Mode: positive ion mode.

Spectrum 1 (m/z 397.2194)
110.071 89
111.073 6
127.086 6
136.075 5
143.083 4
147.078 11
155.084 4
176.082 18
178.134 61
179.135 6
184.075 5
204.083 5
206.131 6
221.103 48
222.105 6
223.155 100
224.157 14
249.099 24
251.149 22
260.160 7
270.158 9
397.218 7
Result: Tentatively CC(C)CC(NC(=O)C(N)Cc1cnc[nH]1)C(=O)NC(CCC(N)=O)C(=O)O or a related isomer (C17H28N6O5, [M+H]+). Class: Polypeptides. (p = 0.52). Retention time: 1.1 min.
Ranked candidates for C17H28N6O5 [M+H]+: CC(C)CC(NC(=O)C(N)Cc1cnc[nH]1)C(=O)NC(CCC(N)=O)C(=O)O 0.10 | CCC(C)C(NC(=O)C(N)Cc1cnc[nH]1)C(=O)NC(CCC(N)=O)C(=O)O 0.04 | none of these 0.86
Peaks: 397.218 = C17H29N6O5+ precursor | 260.160 = C11H22N3O4+ | 249.099 = C11H13N4O3+ | 223.155 = C11H19N4O+ | 221.103 = C10H13N4O2+ | 184.075 = C12H10NO+ | 178.134 = C10H16N3+ | 176.082 = C9H10N3O+ | 136.075 = C8H10NO+ | 110.071 = C5H8N3+

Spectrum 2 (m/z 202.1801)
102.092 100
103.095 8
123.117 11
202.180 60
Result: [M+H]+ of C11H23NO2; best candidate, uncertain: 4-Hydroxy-1-(2-hydroxyethyl)-2,2,6,6-tetramethylpiperidine, CC1(C)CC(O)CC(C)(C)N1CCO. Class: Piperidines. This scan alone may not settle the call. (p = 0.57). Retention time: 1.1 min.
Ranked candidates for C11H23NO2 [M+H]+: 4-Hydroxy-1-(2-hydroxyethyl)-2,2,6,6-tetramethylpiperidine, CC1(C)CC(O)CC(C)(C)N1CCO 0.57 | 1-(2-hydroxyethyl)-2,2,5,6-tetramethylpiperidin-4-ol, CC1C(O)CC(C)(C)N(CCO)C1C 0.04 | 1-hydroxy-2,2,6-trimethyl-6-propylpiperidin-4-ol, CCCC1(C)CC(O)CC(C)(C)N1O 0.03 | none of these 0.36
Peaks: 202.180 = C11H24NO2+ precursor | 123.117 = C9H15+ | 102.092 = C5H12NO+

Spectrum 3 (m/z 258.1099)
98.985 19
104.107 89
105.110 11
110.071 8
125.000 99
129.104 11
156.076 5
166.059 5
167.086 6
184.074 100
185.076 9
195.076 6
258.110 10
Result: Best ion formula, uncertain: C8H21NO6P+. This scan alone may not settle the call. (p = 0.78). Retention time: 1.1 min.
Peaks: 258.110 = C8H21NO6P+ precursor | 184.074 = C5H15NO4P+ | 125.000 = C2H6O4P+ | 104.107 = C5H14NO+ | 98.985 = H4O4P+

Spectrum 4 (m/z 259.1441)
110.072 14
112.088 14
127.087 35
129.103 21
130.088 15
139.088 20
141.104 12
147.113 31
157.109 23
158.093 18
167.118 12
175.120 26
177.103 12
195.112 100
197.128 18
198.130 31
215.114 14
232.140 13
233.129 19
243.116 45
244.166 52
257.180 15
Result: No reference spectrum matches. No confident formula. By mass alone: 167.118 C9H15N2O+, 127.087 C6H11N2O+. Retention time: 1.2 min.

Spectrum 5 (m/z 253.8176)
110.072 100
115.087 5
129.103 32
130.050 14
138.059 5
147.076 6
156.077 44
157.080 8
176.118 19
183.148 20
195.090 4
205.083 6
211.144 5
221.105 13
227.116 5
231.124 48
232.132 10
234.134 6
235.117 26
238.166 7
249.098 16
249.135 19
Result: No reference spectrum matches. No confident formula. Retention time: 0.8 min.

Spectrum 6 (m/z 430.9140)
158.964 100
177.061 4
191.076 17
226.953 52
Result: Probably not a sample metabolite as such: salt cluster ion, C6O6F9Na4+. (p = 0.95). Retention time: 0.9 min.

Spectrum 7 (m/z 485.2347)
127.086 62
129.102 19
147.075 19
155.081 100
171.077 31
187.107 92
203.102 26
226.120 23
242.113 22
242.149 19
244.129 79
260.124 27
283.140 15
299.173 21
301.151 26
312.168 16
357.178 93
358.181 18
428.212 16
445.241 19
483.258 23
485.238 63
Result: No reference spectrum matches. No confident formula. By mass alone: 171.077 C7H11N2O3+, 155.081 C7H11N2O2+, 129.102 C6H13N2O+. Retention time: 1.2 min.

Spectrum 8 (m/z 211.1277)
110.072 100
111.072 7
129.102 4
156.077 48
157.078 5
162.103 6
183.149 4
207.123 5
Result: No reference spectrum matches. No confident formula. Retention time: 0.8 min.

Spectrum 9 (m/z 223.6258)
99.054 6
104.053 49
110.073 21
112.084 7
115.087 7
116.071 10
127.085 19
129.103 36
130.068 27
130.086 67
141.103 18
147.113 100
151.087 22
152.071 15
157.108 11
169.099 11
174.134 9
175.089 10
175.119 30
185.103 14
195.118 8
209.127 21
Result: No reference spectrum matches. No confident formula. Retention time: 1.1 min.

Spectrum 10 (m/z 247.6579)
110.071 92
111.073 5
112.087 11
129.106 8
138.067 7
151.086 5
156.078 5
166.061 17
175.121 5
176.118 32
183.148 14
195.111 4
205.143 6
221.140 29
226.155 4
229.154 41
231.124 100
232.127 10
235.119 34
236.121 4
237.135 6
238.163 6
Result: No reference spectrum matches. No confident formula. Retention time: 1.1 min.

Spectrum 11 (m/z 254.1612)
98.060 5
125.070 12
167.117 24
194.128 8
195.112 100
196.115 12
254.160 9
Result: Tentatively Verpacamide A, NC(N)=NCCCC1NC(=O)C2CCCN2C1=O or a related isomer (C11H19N5O2, [M+H]+). Class: Carboxylic acids and derivatives. (p = 0.59). Retention time: 1.3 min.
Ranked candidates for C11H19N5O2 [M+H]+: Verpacamide A, NC(N)=NCCCC1NC(=O)C2CCCN2C1=O 0.59 | none of these 0.41
Peaks: 254.160 = C11H20N5O2+ precursor | 195.112 = C10H15N2O2+ | 194.128 = C10H16N3O+ | 167.117 = C9H15N2O+ | 125.070 = C6H9N2O+ | 98.060 = C5H8NO+

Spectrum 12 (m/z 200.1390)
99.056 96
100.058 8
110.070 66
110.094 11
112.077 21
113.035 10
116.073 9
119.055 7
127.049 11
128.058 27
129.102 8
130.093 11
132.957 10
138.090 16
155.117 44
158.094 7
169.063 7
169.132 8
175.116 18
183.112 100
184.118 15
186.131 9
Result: Best ion formula, uncertain: C9H18N3O2+. This scan alone may not settle the call. Retention time: 1.0 min.

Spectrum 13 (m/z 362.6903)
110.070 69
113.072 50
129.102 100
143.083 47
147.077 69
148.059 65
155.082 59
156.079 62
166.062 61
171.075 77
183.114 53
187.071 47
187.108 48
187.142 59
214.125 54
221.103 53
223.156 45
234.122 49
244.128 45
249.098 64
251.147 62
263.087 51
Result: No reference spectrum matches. No confident formula. By mass alone: 155.082 C7H11N2O2+, 147.077 C5H11N2O3+, 129.102 C6H13N2O+. Retention time: 1.3 min.

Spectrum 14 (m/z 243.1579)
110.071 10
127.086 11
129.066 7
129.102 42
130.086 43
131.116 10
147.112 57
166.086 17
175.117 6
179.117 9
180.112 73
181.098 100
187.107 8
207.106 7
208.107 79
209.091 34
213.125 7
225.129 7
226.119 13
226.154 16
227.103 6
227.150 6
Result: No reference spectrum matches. No confident formula. By mass alone: 110.071 C5H8N3+. Retention time: 1.1 min.

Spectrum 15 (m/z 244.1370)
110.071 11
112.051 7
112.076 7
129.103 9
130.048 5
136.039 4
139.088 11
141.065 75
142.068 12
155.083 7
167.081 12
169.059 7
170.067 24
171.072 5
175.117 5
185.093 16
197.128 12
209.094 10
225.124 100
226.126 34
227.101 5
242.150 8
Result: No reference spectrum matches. No confident formula. By mass alone: 112.076 C6H10NO+. Retention time: 1.0 min.

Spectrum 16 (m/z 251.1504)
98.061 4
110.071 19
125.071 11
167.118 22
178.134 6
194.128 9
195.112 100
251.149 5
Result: Likely formula C12H18N4O2 ([M+H]+, ion C12H19N4O2+). Class: Carboxylic acids and derivatives. (p = 0.85). Retention time: 1.3 min.
Ranked candidates for C12H18N4O2 [M+H]+: Cyclo(histidyl-leucyl), CC(C)CC1NC(=O)C(Cc2cnc[nH]2)NC1=O 0.37 | none of these 0.63
Peaks: 251.149 = C12H19N4O2+ precursor | 195.112 = C10H15N2O2+ | 194.128 = C10H16N3O+ | 178.134 = C10H16N3+ | 167.118 = C9H15N2O+ | 125.071 = C6H9N2O+ | 110.071 = C5H8N3+ | 98.061 = C5H8NO+

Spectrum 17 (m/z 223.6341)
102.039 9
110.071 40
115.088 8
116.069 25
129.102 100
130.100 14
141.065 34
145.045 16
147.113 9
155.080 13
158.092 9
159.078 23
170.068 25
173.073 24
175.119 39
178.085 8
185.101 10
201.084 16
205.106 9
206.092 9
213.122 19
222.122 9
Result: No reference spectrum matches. No confident formula. Retention time: 1.0 min.

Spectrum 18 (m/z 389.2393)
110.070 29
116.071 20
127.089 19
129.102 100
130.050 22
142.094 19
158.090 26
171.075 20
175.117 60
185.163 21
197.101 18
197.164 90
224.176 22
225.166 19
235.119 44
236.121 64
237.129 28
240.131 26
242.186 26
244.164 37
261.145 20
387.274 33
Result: Composition C17H33N4O6+; not identified further. This scan alone may not settle the call. Retention time: 1.2 min.

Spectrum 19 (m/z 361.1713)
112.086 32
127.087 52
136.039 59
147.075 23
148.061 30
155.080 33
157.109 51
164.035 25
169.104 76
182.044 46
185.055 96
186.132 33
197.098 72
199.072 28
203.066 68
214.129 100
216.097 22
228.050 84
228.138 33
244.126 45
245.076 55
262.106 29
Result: Likely formula C14H24N4O7 ([M+H]+, ion C14H25N4O7+). This scan alone may not settle the call. (p = 0.92). Retention time: 1.2 min.
Ranked candidates for C14H24N4O7 [M+H]+: Val-Asn-Glu, CC(C)C(N)C(=O)NC(CC(N)=O)C(=O)NC(CCC(=O)O)C(=O)O 0.42 | none of these 0.58
Peaks: 262.106 = C12H14N4O3+• | 245.076 = C9H13N2O6+ | 228.050 = C9H10NO6+ | 203.066 = C7H11N2O5+ | 199.072 = C8H11N2O4+ | 185.055 = C7H9N2O4+ | 182.044 = C8H8NO4+ | 148.061 = C5H10NO4+ | 136.039 = C7H6NO2+ | 127.087 = C6H11N2O+ | 112.086 = C5H10N3+

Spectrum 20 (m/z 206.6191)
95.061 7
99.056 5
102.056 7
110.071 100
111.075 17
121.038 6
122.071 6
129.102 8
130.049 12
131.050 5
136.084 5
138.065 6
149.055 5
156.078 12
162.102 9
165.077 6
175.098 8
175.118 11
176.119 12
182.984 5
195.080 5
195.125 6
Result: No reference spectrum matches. No confident formula. Retention time: 0.8 min.

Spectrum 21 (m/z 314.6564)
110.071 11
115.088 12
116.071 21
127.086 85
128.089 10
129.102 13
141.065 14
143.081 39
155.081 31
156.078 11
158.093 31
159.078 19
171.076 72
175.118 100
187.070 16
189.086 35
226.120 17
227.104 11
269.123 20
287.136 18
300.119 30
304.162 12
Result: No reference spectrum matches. No confident formula. By mass alone: 110.071 C5H8N3+. Retention time: 1.0 min.

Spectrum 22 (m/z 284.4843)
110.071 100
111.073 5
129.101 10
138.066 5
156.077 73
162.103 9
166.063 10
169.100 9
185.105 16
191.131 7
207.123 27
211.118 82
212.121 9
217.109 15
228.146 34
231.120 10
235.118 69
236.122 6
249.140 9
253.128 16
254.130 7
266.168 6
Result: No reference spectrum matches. No confident formula. Retention time: 0.8 min.

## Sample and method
Organism or sample type: Cutibacterium acnes
Instrument: maXis
Study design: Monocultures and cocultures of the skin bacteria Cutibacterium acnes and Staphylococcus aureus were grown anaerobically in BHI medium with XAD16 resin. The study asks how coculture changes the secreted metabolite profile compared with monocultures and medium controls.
Run details: method: C18 reversed phase, maXis Q-TOF, ESI positive; strain: KPA171202; treatment: monoculture; material: culture XAD16 extract; setting: anaerobic; extract: methanol-water (4:1); medium: BHI with XAD16
Study: C.acnes and S.aureus BHI coculture Pre XAD
Repository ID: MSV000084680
